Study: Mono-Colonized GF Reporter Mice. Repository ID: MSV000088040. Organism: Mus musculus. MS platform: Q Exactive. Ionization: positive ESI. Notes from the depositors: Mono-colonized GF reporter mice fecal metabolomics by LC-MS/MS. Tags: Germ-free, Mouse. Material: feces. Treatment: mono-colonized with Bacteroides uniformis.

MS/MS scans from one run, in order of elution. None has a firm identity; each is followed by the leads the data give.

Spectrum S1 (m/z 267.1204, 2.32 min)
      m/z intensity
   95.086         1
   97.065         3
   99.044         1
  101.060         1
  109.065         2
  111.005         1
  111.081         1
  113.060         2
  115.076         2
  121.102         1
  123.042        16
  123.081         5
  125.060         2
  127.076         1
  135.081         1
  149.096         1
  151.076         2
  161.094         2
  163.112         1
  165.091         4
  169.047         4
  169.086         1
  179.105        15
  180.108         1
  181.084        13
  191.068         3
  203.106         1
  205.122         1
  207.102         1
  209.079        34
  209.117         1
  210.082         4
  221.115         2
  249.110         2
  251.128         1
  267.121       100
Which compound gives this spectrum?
Likely formula C12H20O5 ([M+Na]+, ion C12H20NaO5+).
Assigned peaks: 267.121 C12H20NaO5+ precursor; 249.110 C12H18NaO4+ (H2O lost); 221.115 C11H18NaO3+ (CH2O2 lost); 209.079 C9H14NaO4+ (C3H6O lost); 191.068 C9H12NaO3+ (C3H8O2 lost); 181.084 C8H14NaO3+ (C4H6O2 lost); 179.105 C9H16NaO2+ (C3H4O3 lost); 169.047 C6H10NaO4+ (C6H10O lost); 165.091 C10H13O2+; 161.094 C9H14NaO+; 151.076 C9H11O2+; 125.060 C7H9O2+; 123.042 C5H8NaO2+; 115.076 C6H11O2+; 113.060 C6H9O2+; 109.065 C7H9O+; 97.065 C6H9O+

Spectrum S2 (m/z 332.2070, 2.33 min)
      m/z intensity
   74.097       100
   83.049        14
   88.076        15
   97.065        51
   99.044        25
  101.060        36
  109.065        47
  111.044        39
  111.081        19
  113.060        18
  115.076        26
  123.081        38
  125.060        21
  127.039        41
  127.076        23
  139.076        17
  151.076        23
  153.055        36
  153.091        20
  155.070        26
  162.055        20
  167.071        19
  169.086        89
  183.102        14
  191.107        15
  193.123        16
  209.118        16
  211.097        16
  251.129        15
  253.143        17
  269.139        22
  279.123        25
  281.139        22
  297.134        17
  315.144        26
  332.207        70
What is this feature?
Best ion formula, uncertain: C16H30NO6+. A better scan would help confirm this.
Assigned peaks: 332.207 C16H30NO6+ precursor; 269.139 C14H21O5+ (C2H9NO lost); 253.143 C14H21O4+ (C2H9NO2 lost); 251.129 C14H19O4+ (C2H11NO2 lost); 183.102 C10H15O3+; 169.086 C9H13O3+; 167.071 C9H11O3+; 162.055 C9H8NO2+; 155.070 C8H11O3+; 153.091 C9H13O2+; 153.055 C8H9O3+; 151.076 C9H11O2+; 139.076 C8H11O2+; 127.076 C7H11O2+; 127.039 C6H7O3+; 125.060 C7H9O2+; 115.076 C6H11O2+; 113.060 C6H9O2+; 111.081 C7H11O+; 111.044 C6H7O2+; 109.065 C7H9O+; 101.060 C5H9O2+; 99.044 C5H7O2+; 97.065 C6H9O+; 88.076 C4H10NO+; 83.049 C5H7O+; 74.097 C4H12N+

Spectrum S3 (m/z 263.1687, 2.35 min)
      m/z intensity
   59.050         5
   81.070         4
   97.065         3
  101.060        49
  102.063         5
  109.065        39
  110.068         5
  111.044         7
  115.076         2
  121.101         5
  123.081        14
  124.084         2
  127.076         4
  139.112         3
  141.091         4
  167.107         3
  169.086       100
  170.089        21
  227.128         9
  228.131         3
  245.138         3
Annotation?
Fragments with one fitting formula: 101.060 C5H9O2+.

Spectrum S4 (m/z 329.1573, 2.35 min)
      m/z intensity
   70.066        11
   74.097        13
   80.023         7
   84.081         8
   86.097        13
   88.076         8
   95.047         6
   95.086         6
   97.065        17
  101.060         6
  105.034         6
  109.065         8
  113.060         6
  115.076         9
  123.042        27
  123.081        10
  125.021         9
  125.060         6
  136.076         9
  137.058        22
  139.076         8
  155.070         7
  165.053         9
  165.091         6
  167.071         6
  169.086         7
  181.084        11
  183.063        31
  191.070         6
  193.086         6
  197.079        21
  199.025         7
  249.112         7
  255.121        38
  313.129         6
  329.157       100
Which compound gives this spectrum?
Fragments with one fitting formula: 136.076 C8H10NO+, 125.060 C7H9O2+, 115.076 C6H11O2+, 113.060 C6H9O2+, 109.065 C7H9O+, 101.060 C5H9O2+, 97.065 C6H9O+, 95.086 C7H11+, 88.076 C4H10NO+, 86.097 C5H12N+, 84.081 C5H10N+, 74.097 C4H12N+, 70.066 C4H8N+.

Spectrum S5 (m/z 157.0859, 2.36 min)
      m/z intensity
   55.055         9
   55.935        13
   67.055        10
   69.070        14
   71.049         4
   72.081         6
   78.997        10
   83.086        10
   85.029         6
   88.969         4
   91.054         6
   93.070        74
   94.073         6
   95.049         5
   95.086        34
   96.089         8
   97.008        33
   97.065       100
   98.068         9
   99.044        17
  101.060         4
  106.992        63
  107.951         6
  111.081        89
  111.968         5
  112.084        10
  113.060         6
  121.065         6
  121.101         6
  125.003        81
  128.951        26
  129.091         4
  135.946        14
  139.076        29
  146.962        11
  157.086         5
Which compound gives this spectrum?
Likely formula C8H12O3 ([M+H]+, ion C8H13O3+).
Assigned peaks: 157.086 C8H13O3+ precursor; 139.076 C8H11O2+ (H2O lost); 129.091 C7H13O2+ (CO lost); 121.065 C8H9O+ (2 H2O lost); 113.060 C6H9O2+ (C2H4O lost); 111.081 C7H11O+ (CH2O2 lost); 101.060 C5H9O2+ (C3H4O lost); 99.044 C5H7O2+ (C3H6O lost); 97.065 C6H9O+ (C2H4O2 lost); 95.086 C7H11+ (CH2O3 lost); 95.049 C6H7O+ (C2H6O2 lost); 93.070 C7H9+ (CH2O2 + H2O lost); 91.054 C7H7+ (CH6O3 lost); 85.029 C4H5O2+ (C4H8O lost); 83.086 C6H11+ (C2H2O3 lost); 71.049 C4H7O+ (C4H6O2 lost); 69.070 C5H9+ (C3H4O3 lost); 67.055 C5H7+ (C3H6O3 lost); 55.055 C4H7+

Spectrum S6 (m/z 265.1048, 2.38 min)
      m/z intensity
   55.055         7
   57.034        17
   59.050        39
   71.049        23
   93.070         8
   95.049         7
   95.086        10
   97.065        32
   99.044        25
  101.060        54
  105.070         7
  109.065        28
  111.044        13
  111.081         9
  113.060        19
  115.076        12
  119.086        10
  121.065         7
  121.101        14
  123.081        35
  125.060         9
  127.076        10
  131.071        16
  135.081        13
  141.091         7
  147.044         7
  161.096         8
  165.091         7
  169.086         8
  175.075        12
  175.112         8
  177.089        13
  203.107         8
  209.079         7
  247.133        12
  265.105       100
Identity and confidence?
Best ion formula, uncertain: C12H18NaO5+. A better scan would help confirm this.
Possible structures for C12H18O5 [M+Na]+ (probability): CC(=O)OCC1(COC(C)=O)CCC2OC2C1, p=0.05; (5-acetyloxy-9-oxabicyclo[6.1.0]nonan-4-yl) acetate, CC(=O)OC1CCC2OC2CCC1OC(C)=O, p=0.05; CC(=O)OC1CCC(OC(C)=O)C2CCC1O2, p=0.03; none of these, p=0.87
Assigned peaks: 265.105 C12H18NaO5+ precursor; 209.079 C9H14NaO4+ (C3H4O lost); 177.089 C9H14NaO2+ (C3H4O3 lost); 175.075 C11H11O2+ (CH7NaO3 lost); 169.086 C9H13O3+ (C3H5NaO2 lost); 165.091 C10H13O2+; 161.096 C11H13O+; 147.044 C9H7O2+; 141.091 C8H13O2+; 135.081 C9H11O+; 131.071 C6H11O3+; 127.076 C7H11O2+; 125.060 C7H9O2+; 121.065 C8H9O+; 119.086 C9H11+; 115.076 C6H11O2+; 113.060 C6H9O2+; 111.081 C7H11O+; 111.044 C6H7O2+; 109.065 C7H9O+; 105.070 C8H9+; 101.060 C5H9O2+; 99.044 C5H7O2+; 97.065 C6H9O+; 95.086 C7H11+; 95.049 C6H7O+; 93.070 C7H9+; 71.049 C4H7O+; 59.050 C3H7O+; 57.034 C3H5O+; 55.055 C4H7+

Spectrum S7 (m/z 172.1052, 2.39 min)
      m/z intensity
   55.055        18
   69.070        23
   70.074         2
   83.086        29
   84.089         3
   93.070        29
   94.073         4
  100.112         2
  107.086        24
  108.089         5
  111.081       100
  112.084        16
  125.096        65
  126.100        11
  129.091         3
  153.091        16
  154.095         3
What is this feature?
Likely formula C9H14O3 ([M+H]+, ion C9H15O3+). What was isolated is the M+1 isotope of that ion.

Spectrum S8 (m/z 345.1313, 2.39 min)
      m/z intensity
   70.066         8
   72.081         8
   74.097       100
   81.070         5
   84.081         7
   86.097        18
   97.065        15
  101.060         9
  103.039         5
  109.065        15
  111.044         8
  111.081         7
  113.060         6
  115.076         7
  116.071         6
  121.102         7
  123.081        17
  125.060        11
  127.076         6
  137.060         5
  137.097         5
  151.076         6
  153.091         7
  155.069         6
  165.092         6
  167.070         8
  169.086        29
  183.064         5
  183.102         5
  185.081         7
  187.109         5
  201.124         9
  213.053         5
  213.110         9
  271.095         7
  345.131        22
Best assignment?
Fragments with one fitting formula: 165.092 C10H13O2+, 153.091 C9H13O2+, 151.076 C9H11O2+, 127.076 C7H11O2+, 125.060 C7H9O2+, 116.071 C5H10NO2+, 115.076 C6H11O2+, 113.060 C6H9O2+, 111.081 C7H11O+, 111.044 C6H7O2+, 109.065 C7H9O+, 101.060 C5H9O2+, 97.065 C6H9O+, 86.097 C5H12N+, 84.081 C5H10N+, 81.070 C6H9+, 74.097 C4H12N+, 72.081 C4H10N+, 70.066 C4H8N+.

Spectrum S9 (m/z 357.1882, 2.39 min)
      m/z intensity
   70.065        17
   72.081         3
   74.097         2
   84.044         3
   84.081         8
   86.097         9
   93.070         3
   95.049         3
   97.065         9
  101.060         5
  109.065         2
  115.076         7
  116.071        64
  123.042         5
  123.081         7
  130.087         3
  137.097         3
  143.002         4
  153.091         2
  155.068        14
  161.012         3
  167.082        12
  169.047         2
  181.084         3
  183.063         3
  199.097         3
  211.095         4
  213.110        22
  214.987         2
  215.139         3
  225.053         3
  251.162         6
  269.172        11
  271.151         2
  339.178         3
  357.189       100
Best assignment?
Formula candidates: C14H25N6O5+ (97% of fragment height). Top candidate: [M+H]+ of C14H24N6O5. Assuming C14H25N6O5+: fragments: 339.178 C14H23N6O4+, 269.172 C11H21N6O2+, 251.162 C11H19N6O+, 213.110 C7H13N6O2+, 211.095 C7H11N6O2+, 199.097 C10H15O4+, 181.084 C6H9N6O+, 167.082 C8H11N2O2+, 130.087 C6H12NO2+, 116.071 C5H10NO2+, 115.076 C6H11O2+, 101.060 C5H9O2+, 97.065 C6H9O+, 95.049 C6H7O+, 93.070 C7H9+, 86.097 C5H12N+, 84.081 C5H10N+, 84.044 C4H6NO+, 72.081 C4H10N+, 70.065 C4H8N+.

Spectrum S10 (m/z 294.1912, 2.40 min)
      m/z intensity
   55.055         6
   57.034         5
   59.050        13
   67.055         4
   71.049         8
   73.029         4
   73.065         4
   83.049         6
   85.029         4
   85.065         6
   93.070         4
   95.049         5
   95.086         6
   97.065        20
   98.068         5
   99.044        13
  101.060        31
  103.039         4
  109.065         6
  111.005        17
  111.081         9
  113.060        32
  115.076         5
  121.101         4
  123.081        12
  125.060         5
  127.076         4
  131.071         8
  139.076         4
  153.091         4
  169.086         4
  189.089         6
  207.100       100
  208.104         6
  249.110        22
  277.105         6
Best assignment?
Likely formula C13H24O6 ([M+NH4]+, ion C13H28NO6+). Some main peaks are unassigned, so the spectrum may be mixed.

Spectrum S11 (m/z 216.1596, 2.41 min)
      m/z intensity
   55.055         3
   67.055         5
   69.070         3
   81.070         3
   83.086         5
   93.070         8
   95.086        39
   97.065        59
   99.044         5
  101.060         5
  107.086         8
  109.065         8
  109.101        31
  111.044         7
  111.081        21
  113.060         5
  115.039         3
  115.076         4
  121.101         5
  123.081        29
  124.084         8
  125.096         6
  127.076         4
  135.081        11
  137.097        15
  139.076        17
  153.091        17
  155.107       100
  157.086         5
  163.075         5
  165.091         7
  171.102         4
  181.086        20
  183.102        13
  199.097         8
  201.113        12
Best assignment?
Likely formula C11H18O3 ([M+NH4]+, ion C11H22NO3+).
Assigned peaks: 157.086 C8H13O3+ (C3H9N lost); 155.107 C9H15O2+ (C2H7NO lost); 153.091 C9H13O2+ (C2H9NO lost); 139.076 C8H11O2+ (C3H11NO lost); 135.081 C9H11O+ (C2H11NO2 lost); 125.096 C8H13O+ (C3H9NO2 lost); 113.060 C6H9O2+; 111.081 C7H11O+; 111.044 C6H7O2+; 109.101 C8H13+; 109.065 C7H9O+; 107.086 C8H11+; 101.060 C5H9O2+; 99.044 C5H7O2+; 97.065 C6H9O+; 95.086 C7H11+; 93.070 C7H9+; 83.086 C6H11+; 67.055 C5H7+

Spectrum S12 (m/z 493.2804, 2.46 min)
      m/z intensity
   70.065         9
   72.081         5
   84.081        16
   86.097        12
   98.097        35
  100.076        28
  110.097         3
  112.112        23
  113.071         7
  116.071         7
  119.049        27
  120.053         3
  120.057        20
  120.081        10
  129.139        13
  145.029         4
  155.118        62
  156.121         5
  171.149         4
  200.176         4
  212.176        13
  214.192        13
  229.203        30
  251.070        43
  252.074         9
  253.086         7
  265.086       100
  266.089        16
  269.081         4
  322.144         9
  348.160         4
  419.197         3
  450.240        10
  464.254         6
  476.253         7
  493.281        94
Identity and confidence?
Tentatively O=C1C2c3cc(ccc3OC2c2ccc(O)cc2)C2CC(O)=NCCCN1CCCCNCCCN2 or a related isomer (C28H36N4O4, [M+H]+).
Possible structures for C28H36N4O4 [M+H]+ (probability): O=C1C2c3cc(ccc3OC2c2ccc(O)cc2)C2CC(O)=NCCCN1CCCCNCCCN2, p=0.35; O=C1CC2NCCCNCCCCN(CCCN1)C(=O)C=Cc1ccc(O)c(c1)Oc1ccc2cc1, p=0.12; O=C1CC2NCCCNCCCCN(CCCN1)C(=O)C1c3c(cccc32)OC1c1ccc(O)cc1, p=0.11; O=C1CC2NCCCCNCCCN(CCCN1)C(=O)C1c3cc2ccc3OC1c1ccc(O)cc1, p=0.06; none of these, p=0.36
Assigned peaks: 493.281 C28H37N4O4+ precursor; 464.254 C27H34N3O4+ (CH3N lost); 450.240 C26H32N3O4+ (C2H5N lost); 322.144 C20H20NO3+; 265.086 C17H13O3+; 253.086 C16H13O3+; 251.070 C16H11O3+; 229.203 C11H25N4O+; 214.192 C11H24N3O+; 212.176 C11H22N3O+; 155.118 C8H15N2O+; 129.139 C7H17N2+; 120.081 C8H10N+; 120.057 C8H8O+•; 119.049 C8H7O+; 116.071 C5H10NO2+; 113.071 C5H9N2O+; 112.112 C7H14N+; 100.076 C5H10NO+; 98.097 C6H12N+; 86.097 C5H12N+; 84.081 C5H10N+; 72.081 C4H10N+; 70.065 C4H8N+

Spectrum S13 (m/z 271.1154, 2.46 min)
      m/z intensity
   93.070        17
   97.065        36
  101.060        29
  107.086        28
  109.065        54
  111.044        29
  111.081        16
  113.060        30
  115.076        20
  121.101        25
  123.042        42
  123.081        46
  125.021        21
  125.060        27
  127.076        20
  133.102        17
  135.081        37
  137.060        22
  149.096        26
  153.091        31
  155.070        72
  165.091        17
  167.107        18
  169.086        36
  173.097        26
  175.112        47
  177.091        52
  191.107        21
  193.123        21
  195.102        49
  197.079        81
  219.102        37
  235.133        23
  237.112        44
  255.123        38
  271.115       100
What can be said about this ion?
Likely formula C11H20O6 ([M+Na]+, ion C11H20NaO6+). A better scan would help confirm this.
Assigned peaks: 271.115 C11H20NaO6+ precursor; 197.079 C8H14NaO4+ (C3H6O2 lost); 195.102 C11H15O3+ (H5NaO3 lost); 177.091 C11H13O2+ (H7NaO4 lost); 169.086 C9H13O3+; 167.107 C10H15O2+; 165.091 C10H13O2+; 155.070 C8H11O3+; 153.091 C9H13O2+; 149.096 C10H13O+; 137.060 C8H9O2+; 135.081 C9H11O+; 133.102 C10H13+; 127.076 C7H11O2+; 125.060 C7H9O2+; 125.021 C4H6NaO3+; 123.042 C5H8NaO2+; 115.076 C6H11O2+; 113.060 C6H9O2+; 111.081 C7H11O+; 111.044 C6H7O2+; 109.065 C7H9O+; 107.086 C8H11+; 101.060 C5H9O2+; 97.065 C6H9O+; 93.070 C7H9+

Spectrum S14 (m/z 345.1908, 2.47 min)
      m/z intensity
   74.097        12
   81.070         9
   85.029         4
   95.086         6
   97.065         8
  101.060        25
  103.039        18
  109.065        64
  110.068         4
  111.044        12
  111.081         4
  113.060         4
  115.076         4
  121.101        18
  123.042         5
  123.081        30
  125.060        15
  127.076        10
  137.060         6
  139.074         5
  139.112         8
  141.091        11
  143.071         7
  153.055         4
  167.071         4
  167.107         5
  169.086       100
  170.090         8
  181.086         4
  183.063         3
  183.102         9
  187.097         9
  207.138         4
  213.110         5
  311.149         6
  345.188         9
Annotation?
Likely formula C17H28O7 ([M+H]+, ion C17H29O7+).
Assigned peaks: 345.188 C17H29O7+ precursor; 311.149 C16H23O6+ (CH6O lost); 207.138 C13H19O2+; 187.097 C9H15O4+; 183.102 C10H15O3+; 169.086 C9H13O3+; 167.107 C10H15O2+; 143.071 C7H11O3+; 141.091 C8H13O2+; 139.112 C9H15O+; 137.060 C8H9O2+; 127.076 C7H11O2+; 125.060 C7H9O2+; 115.076 C6H11O2+; 111.044 C6H7O2+; 109.065 C7H9O+; 103.039 C4H7O3+; 101.060 C5H9O2+; 97.065 C6H9O+; 95.086 C7H11+; 81.070 C6H9+

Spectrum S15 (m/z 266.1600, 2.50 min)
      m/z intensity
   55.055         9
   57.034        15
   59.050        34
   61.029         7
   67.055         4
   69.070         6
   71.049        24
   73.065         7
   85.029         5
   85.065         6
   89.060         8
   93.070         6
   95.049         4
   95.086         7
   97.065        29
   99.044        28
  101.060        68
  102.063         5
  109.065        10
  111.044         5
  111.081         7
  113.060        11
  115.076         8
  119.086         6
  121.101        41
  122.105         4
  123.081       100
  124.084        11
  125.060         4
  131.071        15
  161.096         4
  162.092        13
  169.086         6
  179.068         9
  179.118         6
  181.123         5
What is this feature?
Likely formula C11H20O6 ([M+NH4]+, ion C11H24NO6+).
Assigned peaks: 169.086 C9H13O3+ (C2H11NO3 lost); 162.092 C10H12NO+; 131.071 C6H11O3+; 125.060 C7H9O2+; 119.086 C9H11+; 115.076 C6H11O2+; 113.060 C6H9O2+; 111.081 C7H11O+; 111.044 C6H7O2+; 109.065 C7H9O+; 101.060 C5H9O2+; 99.044 C5H7O2+; 97.065 C6H9O+; 95.086 C7H11+; 95.049 C6H7O+; 93.070 C7H9+; 89.060 C4H9O2+; 85.065 C5H9O+; 85.029 C4H5O2+; 73.065 C4H9O+; 71.049 C4H7O+; 69.070 C5H9+; 67.055 C5H7+; 61.029 C2H5O2+; 59.050 C3H7O+; 57.034 C3H5O+; 55.055 C4H7+

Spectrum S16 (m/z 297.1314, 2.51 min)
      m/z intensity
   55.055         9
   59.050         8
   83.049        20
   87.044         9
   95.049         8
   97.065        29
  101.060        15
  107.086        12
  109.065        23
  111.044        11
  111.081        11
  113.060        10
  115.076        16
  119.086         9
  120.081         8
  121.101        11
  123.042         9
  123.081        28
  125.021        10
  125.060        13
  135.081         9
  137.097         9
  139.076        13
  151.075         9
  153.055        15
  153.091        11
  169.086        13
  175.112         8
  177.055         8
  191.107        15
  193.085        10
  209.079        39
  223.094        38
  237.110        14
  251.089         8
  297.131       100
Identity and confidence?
Mass differences fit C2H6O to 251.089, C2H4O2 to 237.110. Fragments with one fitting formula: 139.076 C8H11O2+, 135.081 C9H11O+, 125.060 C7H9O2+, 120.081 C8H10N+, 119.086 C9H11+, 115.076 C6H11O2+, 113.060 C6H9O2+, 111.081 C7H11O+, 111.044 C6H7O2+, 109.065 C7H9O+, 107.086 C8H11+, 101.060 C5H9O2+, 97.065 C6H9O+, 95.049 C6H7O+, 87.044 C4H7O2+, 83.049 C5H7O+, 59.050 C3H7O+, 55.055 C4H7+.
